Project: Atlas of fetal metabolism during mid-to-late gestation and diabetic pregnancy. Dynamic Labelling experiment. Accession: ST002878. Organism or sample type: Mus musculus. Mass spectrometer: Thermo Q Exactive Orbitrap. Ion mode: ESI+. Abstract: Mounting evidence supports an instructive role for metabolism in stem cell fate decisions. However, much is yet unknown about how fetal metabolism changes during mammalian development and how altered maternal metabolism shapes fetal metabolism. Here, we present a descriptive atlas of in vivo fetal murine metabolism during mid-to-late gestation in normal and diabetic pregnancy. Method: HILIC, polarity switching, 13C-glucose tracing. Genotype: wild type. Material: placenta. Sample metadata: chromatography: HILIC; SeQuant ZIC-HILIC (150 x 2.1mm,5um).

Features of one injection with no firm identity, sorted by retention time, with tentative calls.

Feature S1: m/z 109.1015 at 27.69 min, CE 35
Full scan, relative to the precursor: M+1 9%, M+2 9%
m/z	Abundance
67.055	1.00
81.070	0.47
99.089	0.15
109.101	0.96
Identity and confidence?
Tentative composition C8H13+. (p = 0.83).
Peak assignments: 109.101: precursor; 81.070: C6H9+; 67.055: C5H7+

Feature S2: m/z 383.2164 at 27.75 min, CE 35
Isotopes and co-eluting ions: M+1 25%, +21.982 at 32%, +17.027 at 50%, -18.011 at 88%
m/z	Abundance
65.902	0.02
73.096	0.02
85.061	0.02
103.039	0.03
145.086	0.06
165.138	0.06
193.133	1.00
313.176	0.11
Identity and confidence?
Ranked ion formulas (unconfirmed): C19H31N2O6+ (score 0.69, explains 81%). Top candidate: [M+H]+ of C19H30N2O6. If C19H31N2O6+: fragment formulas: 313.176 C15H25N2O5+, 193.133 C11H17N2O+, 165.138 C10H17N2+, 145.086 C7H13O3+. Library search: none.

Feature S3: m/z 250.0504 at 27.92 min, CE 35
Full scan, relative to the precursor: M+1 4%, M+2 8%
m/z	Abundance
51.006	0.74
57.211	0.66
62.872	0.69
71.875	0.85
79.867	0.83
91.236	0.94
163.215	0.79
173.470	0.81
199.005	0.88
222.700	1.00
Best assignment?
Tentative composition C7H17KNO4S+. This ion alone may not settle the call. Much of the strong signal is not assigned to this ion.

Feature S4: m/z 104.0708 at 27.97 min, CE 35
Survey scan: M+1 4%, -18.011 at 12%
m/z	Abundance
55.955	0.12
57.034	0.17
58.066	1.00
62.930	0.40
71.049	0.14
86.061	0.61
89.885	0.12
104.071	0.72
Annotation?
[M+H]+ of C4H9NO2; a weak lead is 3-aminoisobutanoic acid, CC(CN)C(=O)O or something close to it. (p = 0.56).
Peak assignments: 104.071: precursor; 86.061: C4H8NO+; 58.066: C3H8N+; 57.034: C3H5O+
Candidates for C4H9NO2 [M+H]+, with the chance of each: 3-aminoisobutanoic acid, CC(CN)C(=O)O 0.34; something else 0.66
